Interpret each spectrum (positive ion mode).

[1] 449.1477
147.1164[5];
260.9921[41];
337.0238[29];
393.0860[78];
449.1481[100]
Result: Mass differences fit C4H8 to 393.0860. By mass alone: 147.1164 C11H15+. Ranked ion formulas (unconfirmed): C20H25N4O6S+ (69% of fragment height). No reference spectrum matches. It comes off at 678 s.

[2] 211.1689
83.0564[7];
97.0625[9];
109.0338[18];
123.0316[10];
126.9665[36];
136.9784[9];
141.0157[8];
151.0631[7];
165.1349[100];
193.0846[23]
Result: Composition C13H23O2+; not identified further. A better scan would help confirm this. Some main peaks are unassigned, so the spectrum may be mixed. It comes off at 685 s.

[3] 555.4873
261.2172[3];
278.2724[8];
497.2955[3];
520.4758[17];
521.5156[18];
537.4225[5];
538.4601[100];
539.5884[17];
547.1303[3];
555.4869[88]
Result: Best ion formula, uncertain: C36H63N2O2+. (p = 0.80). It comes off at 689 s.
Fragment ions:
555.4869 precursor
538.4601 C36H60NO2+ (loss of NH3)
520.4758 C36H60N2+•

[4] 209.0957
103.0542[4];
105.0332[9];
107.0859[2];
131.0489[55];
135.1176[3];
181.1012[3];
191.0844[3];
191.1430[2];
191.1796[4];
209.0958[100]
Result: Likely Chalcone, O=C(C=Cc1ccccc1)c1ccccc1 (C15H12O, [M+H]+). Likely class: Linear 1,3-diarylpropanoids. (p = 0.86). It comes off at 689 s.
Structure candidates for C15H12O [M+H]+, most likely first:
Chalcone, O=C(C=Cc1ccccc1)c1ccccc1, p=86%
other, p=14%
Fragment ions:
209.0958 precursor
191.0844 C15H11+ (loss of H2O)
181.1012 C14H13+ (loss of CO)
131.0489 C9H7O+ (loss of C6H6)
105.0332 C7H5O+ benzoyl
103.0542 C8H7+

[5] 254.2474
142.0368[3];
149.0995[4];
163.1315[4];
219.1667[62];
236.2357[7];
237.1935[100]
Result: Composition C16H32NO+; not identified further. A better scan would help confirm this. Some main peaks are unassigned, so the spectrum may be mixed. It comes off at 697 s.

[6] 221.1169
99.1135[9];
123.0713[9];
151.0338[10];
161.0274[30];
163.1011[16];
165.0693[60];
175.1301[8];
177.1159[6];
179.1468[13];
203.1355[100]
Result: Composition C13H17O3+; not identified further. A better scan would help confirm this. Some main peaks are unassigned, so the spectrum may be mixed. It comes off at 698 s.

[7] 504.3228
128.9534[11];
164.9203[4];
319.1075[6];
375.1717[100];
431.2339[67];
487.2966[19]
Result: Best ion formula, uncertain: C29H47NO4P+. (p = 0.59). It comes off at 702 s.
Structure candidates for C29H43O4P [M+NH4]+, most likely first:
CC(C)(C)c1cc2c(c(C(C)(C)C)c1)OP(=O)(O)Oc1c(cc(C(C)(C)C)cc1C(C)(C)C)C2, p=47%
other, p=53%
Fragment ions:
487.2966 C29H44O4P+ (loss of NH3)
431.2339 C25H36O4P+ (loss of C4H11N)
375.1717 C21H28O4P+
319.1075 C17H20O4P+

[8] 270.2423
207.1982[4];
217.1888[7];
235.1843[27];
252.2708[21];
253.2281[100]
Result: Composition C16H32NO2+; not identified further. A better scan would help confirm this. Some main peaks are unassigned, so the spectrum may be mixed. It comes off at 705 s.

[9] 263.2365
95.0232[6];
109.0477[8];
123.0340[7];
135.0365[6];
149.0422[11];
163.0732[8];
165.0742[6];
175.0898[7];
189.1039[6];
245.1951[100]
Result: Composition C18H31O+; not identified further. A better scan would help confirm this. Some main peaks are unassigned, so the spectrum may be mixed. It comes off at 706 s.

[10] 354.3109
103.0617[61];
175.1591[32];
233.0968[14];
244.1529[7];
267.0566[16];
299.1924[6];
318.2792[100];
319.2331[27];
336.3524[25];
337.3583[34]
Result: Reads as siloxane background ion. A better scan would help confirm this. (p = 0.93). It comes off at 719 s.

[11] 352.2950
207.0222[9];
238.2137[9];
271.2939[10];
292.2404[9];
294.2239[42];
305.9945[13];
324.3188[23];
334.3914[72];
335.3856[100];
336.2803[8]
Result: Best ion formula, uncertain: C20H38N3O2+. A better scan would help confirm this. Some main peaks are unassigned, so the spectrum may be mixed. It comes off at 721 s.

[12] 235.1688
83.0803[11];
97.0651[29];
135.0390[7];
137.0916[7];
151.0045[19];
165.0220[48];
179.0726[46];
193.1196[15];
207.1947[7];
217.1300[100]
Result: Composition C15H23O2+; not identified further. A better scan would help confirm this. Some main peaks are unassigned, so the spectrum may be mixed. It comes off at 722 s.

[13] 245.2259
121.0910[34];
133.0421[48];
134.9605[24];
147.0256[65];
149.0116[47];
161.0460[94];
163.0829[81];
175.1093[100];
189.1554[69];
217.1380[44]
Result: Composition C18H29+; not identified further. A better scan would help confirm this. Some main peaks are unassigned, so the spectrum may be mixed. It comes off at 725 s.

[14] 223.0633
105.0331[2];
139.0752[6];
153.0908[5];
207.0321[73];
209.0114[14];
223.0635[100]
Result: Reads as siloxane background ion. (p = 0.95). It comes off at 728 s.

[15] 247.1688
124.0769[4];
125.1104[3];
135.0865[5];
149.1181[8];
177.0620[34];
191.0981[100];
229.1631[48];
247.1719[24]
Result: Composition C16H23O2+; not identified further. A better scan would help confirm this. Some main peaks are unassigned, so the spectrum may be mixed. It comes off at 732 s.

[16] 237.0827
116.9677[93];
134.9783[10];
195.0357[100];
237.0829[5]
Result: Probably not a sample metabolite as such: calcium adduct ion, CaC8H21O3S+. (p = 0.93). It comes off at 732 s.

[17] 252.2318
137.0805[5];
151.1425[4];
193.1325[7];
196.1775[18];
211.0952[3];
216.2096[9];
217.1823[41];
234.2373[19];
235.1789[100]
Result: Composition C16H30NO+; not identified further. This ion alone may not settle the call. Some main peaks are unassigned, so the spectrum may be mixed. It comes off at 734 s.

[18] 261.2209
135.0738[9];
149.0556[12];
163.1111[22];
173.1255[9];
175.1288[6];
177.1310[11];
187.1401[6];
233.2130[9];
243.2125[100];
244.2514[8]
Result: Composition C18H29O+; not identified further. A better scan would help confirm this. It comes off at 738 s.

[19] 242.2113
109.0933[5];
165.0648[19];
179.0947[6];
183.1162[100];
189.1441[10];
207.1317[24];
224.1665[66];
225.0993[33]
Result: Composition C14H28NO2+; not identified further. A better scan would help confirm this. Some main peaks are unassigned, so the spectrum may be mixed. It comes off at 741 s.

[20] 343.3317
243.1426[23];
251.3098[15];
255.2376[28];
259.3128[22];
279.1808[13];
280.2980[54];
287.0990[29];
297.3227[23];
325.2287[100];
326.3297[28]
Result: Best ion formula, uncertain: C20H43N2O2+. A better scan would help confirm this. It comes off at 742 s.

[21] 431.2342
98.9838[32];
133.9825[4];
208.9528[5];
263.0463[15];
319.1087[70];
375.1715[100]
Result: Mass differences fit C4H8 to 375.1715. Ranked ion formulas (unconfirmed): C25H36O4P+ (68% of fragment height). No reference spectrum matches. It comes off at 746 s.

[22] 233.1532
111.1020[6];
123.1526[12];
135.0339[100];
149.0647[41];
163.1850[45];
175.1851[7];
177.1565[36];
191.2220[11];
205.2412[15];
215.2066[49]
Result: Composition C15H21O2+; not identified further. A better scan would help confirm this. Some main peaks are unassigned, so the spectrum may be mixed. It comes off at 750 s.

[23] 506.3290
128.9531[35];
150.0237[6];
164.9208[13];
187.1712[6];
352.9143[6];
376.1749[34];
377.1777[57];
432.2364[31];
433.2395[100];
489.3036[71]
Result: Best ion formula, uncertain: C29H47NO4P+. The selected precursor is its M+2 isotope peak. It comes off at 751 s.

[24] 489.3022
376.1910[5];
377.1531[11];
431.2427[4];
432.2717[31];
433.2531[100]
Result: Best ion formula, uncertain: C29H44O4P+. The selected precursor is its M+2 isotope peak. It comes off at 758 s.

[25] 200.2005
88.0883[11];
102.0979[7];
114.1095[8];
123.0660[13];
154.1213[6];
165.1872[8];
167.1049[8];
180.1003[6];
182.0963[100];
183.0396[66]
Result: Best ion formula, uncertain: C12H26NO+. Some main peaks are unassigned, so the spectrum may be mixed. It comes off at 761 s.

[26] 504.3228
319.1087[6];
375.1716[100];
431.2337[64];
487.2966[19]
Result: Best ion formula, uncertain: C29H47NO4P+. (p = 0.59). It comes off at 762 s.
Structure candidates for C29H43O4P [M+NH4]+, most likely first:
CC(C)(C)c1cc2c(c(C(C)(C)C)c1)OP(=O)(O)Oc1c(cc(C(C)(C)C)cc1C(C)(C)C)C2, p=47%
other, p=53%
Fragment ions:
487.2966 C29H44O4P+ (loss of NH3)
431.2337 C25H36O4P+ (loss of C4H11N)
375.1716 C21H28O4P+
319.1087 C17H20O4P+

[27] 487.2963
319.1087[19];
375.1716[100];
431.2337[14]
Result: [M+H]+ of C29H43O4P; best candidate, uncertain: CC(C)(C)c1cc2c(c(C(C)(C)C)c1)OP(=O)(O)Oc1c(cc(C(C)(C)C)cc1C(C)(C)C)C2. Likely class: Organic phosphoric acids and derivatives. (p = 0.54). It comes off at 763 s.
Structure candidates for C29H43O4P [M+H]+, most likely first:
CC(C)(C)c1cc2c(c(C(C)(C)C)c1)OP(=O)(O)Oc1c(cc(C(C)(C)C)cc1C(C)(C)C)C2, p=54%
CC(C)(C)c1ccc2c(C(C)(C)C)c1Cc1c(C(C)(C)C)ccc(c1C(C)(C)C)OP(=O)(O)O2, p=4%
COP1(=O)Oc2c(cc(C(C)(C)C)cc2C(C)(C)C)-c2cc(C(C)(C)C)cc(C(C)(C)C)c2O1, p=4%
CC(C)(C)c1cc2c(c(C(C)(C)C)c1)Cc1c(cc(C(C)(C)C)cc1C(C)(C)C)OP(=O)(O)O2, p=4%
other, p=34%
Fragment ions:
431.2337 C25H36O4P+ (loss of C4H8)
375.1716 C21H28O4P+
319.1087 C17H20O4P+

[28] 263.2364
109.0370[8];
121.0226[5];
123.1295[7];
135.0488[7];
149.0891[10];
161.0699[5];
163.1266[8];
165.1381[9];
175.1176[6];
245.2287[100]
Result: Best ion formula, uncertain: C18H31O+. This ion alone may not settle the call. It comes off at 767 s.

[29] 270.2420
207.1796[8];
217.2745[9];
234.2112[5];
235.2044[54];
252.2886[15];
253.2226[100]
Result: Composition C16H32NO2+; not identified further. Some main peaks are unassigned, so the spectrum may be mixed. It comes off at 772 s.

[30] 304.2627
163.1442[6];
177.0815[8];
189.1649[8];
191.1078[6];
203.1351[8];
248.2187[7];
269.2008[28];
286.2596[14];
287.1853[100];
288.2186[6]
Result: Composition C20H34NO+; not identified further. A better scan would help confirm this. Some main peaks are unassigned, so the spectrum may be mixed. It comes off at 773 s.

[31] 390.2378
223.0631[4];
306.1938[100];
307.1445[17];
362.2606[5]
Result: Best ion formula, uncertain: C21H32N3O4+. A better scan would help confirm this. (p = 0.90). It comes off at 781 s.
Fragment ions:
306.1938 C17H26N2O3+•

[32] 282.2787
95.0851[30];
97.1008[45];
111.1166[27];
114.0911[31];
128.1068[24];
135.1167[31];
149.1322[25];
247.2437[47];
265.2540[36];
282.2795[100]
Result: Composition C18H36NO+; not identified further. Likely class: Fatty Acyls. (p = 1.00). It comes off at 782 s.
Fragment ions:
282.2795 precursor
149.1322 C11H17+
135.1167 C10H15+
128.1068 C7H14NO+
114.0911 C6H12NO+
111.1166 C8H15+
97.1008 C7H13+
95.0851 C7H11+

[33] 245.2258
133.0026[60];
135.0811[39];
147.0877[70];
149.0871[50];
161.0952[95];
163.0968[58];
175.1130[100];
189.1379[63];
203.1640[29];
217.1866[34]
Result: Composition C18H29+; not identified further. A better scan would help confirm this. Some main peaks are unassigned, so the spectrum may be mixed. It comes off at 787 s.

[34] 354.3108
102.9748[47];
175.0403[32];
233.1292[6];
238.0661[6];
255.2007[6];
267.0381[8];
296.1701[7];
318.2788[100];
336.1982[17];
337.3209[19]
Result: Reads as siloxane background ion. A better scan would help confirm this. (p = 0.93). It comes off at 791 s.

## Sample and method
Species: Homo sapiens
Instrument: LTQ Orbitrap Velos
Method: lipidomics, positive mode
Material: Calu-3 2B4 cells
Treatment: MERS-CoV expressing RFP infection
Time: 7 hours
Dataset: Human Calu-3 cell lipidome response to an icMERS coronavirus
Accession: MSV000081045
